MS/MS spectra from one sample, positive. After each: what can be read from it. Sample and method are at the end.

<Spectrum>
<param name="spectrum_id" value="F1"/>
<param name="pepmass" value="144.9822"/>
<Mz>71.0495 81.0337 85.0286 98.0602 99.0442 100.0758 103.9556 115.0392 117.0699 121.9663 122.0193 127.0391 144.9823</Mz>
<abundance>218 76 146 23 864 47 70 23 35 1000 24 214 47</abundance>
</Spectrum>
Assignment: Reads as inorganic or metal-containing ion. This scan alone may not settle the call. Confidence 0.78. Observed at 613 s.

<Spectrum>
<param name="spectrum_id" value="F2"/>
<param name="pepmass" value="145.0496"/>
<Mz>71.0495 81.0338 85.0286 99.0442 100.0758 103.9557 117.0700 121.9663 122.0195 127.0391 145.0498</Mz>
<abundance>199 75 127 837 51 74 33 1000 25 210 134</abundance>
<assignment>"C4H7O+ (C2H2O3 lost)" "C5H5O+ (CH2O2 + H2O lost)" "C4H5O2+ (C2H4O2 lost)" "C5H7O2+ (CH2O2 lost)" "" "" "" "" "" "C6H7O3+ (H2O lost)" "C6H9O4+ (precursor)"</assignment>
</Spectrum>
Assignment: Composition C6H9O4+; not identified further. Confidence 1.00. Observed at 614 s.

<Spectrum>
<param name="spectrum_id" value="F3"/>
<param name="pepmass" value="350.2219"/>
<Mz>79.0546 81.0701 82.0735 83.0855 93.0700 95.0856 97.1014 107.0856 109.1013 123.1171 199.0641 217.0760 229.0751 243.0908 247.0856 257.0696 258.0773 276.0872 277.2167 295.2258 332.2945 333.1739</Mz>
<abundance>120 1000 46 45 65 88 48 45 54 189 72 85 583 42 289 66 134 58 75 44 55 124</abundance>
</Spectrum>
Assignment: By mass alone: 123.1171 C9H15+, 109.1013 C8H13+, 95.0856 C7H11+, 93.0700 C7H9+, 81.0701 C6H9+, 79.0546 C6H7+. No confident formula. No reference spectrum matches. Observed at 617 s.

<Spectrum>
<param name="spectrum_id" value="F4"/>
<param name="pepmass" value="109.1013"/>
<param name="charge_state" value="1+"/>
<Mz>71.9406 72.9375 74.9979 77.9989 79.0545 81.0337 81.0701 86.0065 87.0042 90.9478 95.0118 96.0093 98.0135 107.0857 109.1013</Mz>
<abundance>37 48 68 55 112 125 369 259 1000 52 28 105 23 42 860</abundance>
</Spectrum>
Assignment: Composition C8H13+; not identified further. Possibly formed in the source. Much of the strong signal is not assigned to this ion. Observed at 618 s.

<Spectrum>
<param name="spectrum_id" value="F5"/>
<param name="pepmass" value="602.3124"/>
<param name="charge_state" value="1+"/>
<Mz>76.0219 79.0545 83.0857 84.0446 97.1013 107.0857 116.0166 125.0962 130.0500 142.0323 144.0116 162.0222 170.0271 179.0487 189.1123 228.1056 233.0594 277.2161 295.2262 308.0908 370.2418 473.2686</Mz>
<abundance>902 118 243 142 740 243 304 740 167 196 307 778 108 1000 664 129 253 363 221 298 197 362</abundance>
<assignment>"C2H6NS+" "C6H7+" "C6H11+" "C4H6NO+" "C7H13+" "C8H11+" "C4H6NOS+" "C8H13O+" "C5H8NO3+" "C6H8NOS+" "C5H6NO2S+" "C5H8NO3S+" "C7H8NO2S+" "" "C9H17O4+" "C11H18NO2S+" "" "C18H29O2+" "" "" "C20H36NO3S+" "C23H41N2O6S+ (C5H7NO3 lost)"</assignment>
</Spectrum>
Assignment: Ion C28H48N3O9S+, likely [M+H]+ of C28H47N3O9S; structure open. Confidence 0.80. Observed at 618 s.

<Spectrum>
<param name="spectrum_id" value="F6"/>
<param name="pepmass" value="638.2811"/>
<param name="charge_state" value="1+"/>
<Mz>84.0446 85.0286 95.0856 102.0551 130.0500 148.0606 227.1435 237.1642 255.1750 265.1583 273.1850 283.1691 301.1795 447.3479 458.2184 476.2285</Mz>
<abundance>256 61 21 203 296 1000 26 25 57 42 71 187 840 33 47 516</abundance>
<assignment>"C4H6NO+" "C4H5O2+" "" "C4H8NO2+" "C5H8NO3+" "C5H10NO4+" "" "" "C18H23O+" "C19H21O+" "C18H25O2+" "C19H23O2+" "C19H25O3+" "" "C25H32NO7+ (C6H12O6 lost)" "C25H34NO8+ (C6H10O5 lost)"</assignment>
</Spectrum>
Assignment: Ion C31H44NO13+, likely [M+H]+ of C31H43NO13; structure open. Confidence 0.85. Observed at 626 s.

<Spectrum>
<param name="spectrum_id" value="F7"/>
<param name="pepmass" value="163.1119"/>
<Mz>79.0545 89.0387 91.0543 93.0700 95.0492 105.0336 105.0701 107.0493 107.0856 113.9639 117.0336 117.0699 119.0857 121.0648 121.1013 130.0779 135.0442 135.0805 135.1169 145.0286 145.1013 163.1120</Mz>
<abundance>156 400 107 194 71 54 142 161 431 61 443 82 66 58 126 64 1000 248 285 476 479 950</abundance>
<assignment>"C6H7+ (C5H8O lost)" "C7H5+ (C4H10O lost)" "C7H7+ (C4H8O lost)" "C7H9+ (C4H6O lost)" "C6H7O+ (C5H8 lost)" "C7H5O+ (C4H10 lost)" "C8H9+ (C3H6O lost)" "C7H7O+ (C4H8 lost)" "C8H11+ (C3H4O lost)" "" "" "C9H9+ (C2H6O lost)" "C9H11+ (C2H4O lost)" "C8H9O+ (C3H6 lost)" "C9H13+ (C2H2O lost)" "" "" "C9H11O+ (C2H4 lost)" "C10H15+ (CO lost)" "" "C11H13+ (H2O lost)" "C11H15O+ (precursor)"</assignment>
</Spectrum>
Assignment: Composition C11H15O+; not identified further. Confidence 1.00. Observed at 627 s.

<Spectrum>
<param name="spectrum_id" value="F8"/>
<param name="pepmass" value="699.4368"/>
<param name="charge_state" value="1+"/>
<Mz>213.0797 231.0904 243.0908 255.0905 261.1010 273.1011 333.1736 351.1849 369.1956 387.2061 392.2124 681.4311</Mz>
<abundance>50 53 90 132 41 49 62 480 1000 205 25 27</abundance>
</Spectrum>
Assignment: Ranked ion formulas (unconfirmed): C39H65NaO7P+ (score 0.19, explains 97%). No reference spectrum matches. Observed at 628 s.

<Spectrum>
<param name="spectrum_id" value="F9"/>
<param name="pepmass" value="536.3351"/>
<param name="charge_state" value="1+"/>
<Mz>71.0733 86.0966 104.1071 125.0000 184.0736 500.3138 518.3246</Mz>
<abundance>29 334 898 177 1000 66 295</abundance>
<assignment>"" "C5H12N+" "C5H14NO+" "C2H6O4P+" "C5H15NO4P+" "C26H47NO6P+ (2 H2O lost)" "C26H49NO7P+ (H2O lost)"</assignment>
</Spectrum>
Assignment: A weak lead: LPC 18:2;O, C26H50NO8P, [M+H]+. Confidence 0.95. Observed at 628 s.

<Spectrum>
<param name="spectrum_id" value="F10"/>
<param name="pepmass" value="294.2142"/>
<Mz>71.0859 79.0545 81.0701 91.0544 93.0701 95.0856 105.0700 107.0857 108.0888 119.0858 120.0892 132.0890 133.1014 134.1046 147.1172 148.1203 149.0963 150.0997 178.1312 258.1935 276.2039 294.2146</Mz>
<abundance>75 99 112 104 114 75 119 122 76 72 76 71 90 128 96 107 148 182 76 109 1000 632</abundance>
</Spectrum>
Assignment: Composition C18H29O3+; not identified further. What was isolated is the M+1 isotope of that ion. Observed at 630 s.

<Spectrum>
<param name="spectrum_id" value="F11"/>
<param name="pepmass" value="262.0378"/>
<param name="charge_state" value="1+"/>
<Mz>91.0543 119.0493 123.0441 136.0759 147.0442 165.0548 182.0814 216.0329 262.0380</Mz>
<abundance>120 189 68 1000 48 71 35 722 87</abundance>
<assignment>"C7H7+ benzyl/tropylium" "C8H7O+ (CH5NO5S lost)" "C7H7O2+ (C2H5NO4S lost)" "C8H10NO+ tyrosine immonium" "" "C9H9O3+ (H3NO3S lost)" "" "C8H10NO4S+ (CH2O2 lost)" "C9H12NO6S+ (precursor)"</assignment>
</Spectrum>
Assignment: [M+H]+ of C9H11NO6S, probably tyrosine O-sulfate, NC(Cc1ccc(OS(=O)(=O)O)cc1)C(=O)O. Class: Carboxylic acids and derivatives. Confidence 0.77. Observed at 631 s.
Structure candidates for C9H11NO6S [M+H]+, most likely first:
0.77 tyrosine O-sulfate, NC(Cc1ccc(OS(=O)(=O)O)cc1)C(=O)O
0.23 something else

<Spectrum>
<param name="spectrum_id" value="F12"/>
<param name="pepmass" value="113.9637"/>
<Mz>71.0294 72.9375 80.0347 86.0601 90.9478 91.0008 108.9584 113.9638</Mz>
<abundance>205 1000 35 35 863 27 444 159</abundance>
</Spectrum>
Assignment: Reads as iron adduct ion (FeC2H4NO+). Confidence 0.97. Observed at 632 s.

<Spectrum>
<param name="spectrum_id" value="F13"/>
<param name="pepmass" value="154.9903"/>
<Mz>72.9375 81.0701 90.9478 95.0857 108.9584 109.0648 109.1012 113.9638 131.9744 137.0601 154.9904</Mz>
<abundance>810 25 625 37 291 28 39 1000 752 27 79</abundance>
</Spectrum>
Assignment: Reads as inorganic or metal-containing ion. Confidence 0.80. Observed at 633 s.

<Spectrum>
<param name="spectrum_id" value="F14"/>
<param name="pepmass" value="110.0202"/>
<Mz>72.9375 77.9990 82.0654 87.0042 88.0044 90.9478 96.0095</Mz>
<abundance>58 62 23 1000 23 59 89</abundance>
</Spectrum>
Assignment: Reads as magnesium adduct ion (MgC2H4N3O+). This scan alone may not settle the call. Confidence 0.90. Observed at 637 s.

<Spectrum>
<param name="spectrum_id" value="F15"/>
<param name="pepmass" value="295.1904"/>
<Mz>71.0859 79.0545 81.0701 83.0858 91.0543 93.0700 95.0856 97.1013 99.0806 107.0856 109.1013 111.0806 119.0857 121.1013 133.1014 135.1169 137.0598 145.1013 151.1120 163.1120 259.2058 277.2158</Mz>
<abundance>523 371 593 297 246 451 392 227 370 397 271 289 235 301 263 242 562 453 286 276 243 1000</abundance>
<assignment>"C5H11+" "C6H7+" "C6H9+" "C6H11+" "C7H7+" "C7H9+" "C7H11+" "C7H13+ (C10H14O4 lost)" "C6H11O+ (C11H16O3 lost)" "C8H11+ (C9H16O4 lost)" "C8H13+ (C9H14O4 lost)" "C7H11O+ (C10H16O3 lost)" "C9H11+ (C8H16O4 lost)" "C9H13+ (C8H14O4 lost)" "C10H13+ (C7H14O4 lost)" "C10H15+ (C7H12O4 lost)" "C8H9O2+ (C9H18O2 lost)" "C11H13+ (C6H14O4 lost)" "C10H15O+ (C7H12O3 lost)" "C11H15O+ (C6H12O3 lost)" "" ""</assignment>
</Spectrum>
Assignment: Composition C17H27O4+; not identified further. Confidence 0.99. Observed at 641 s.

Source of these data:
Species: Solanum lycopersicum
MS platform: Q Exactive
Run details: extract: methanol-water (1:1); material: Skin; method: Scherzo column, positive ESI, Q Exactive
Study: Tomato Endophyte Positive Mode
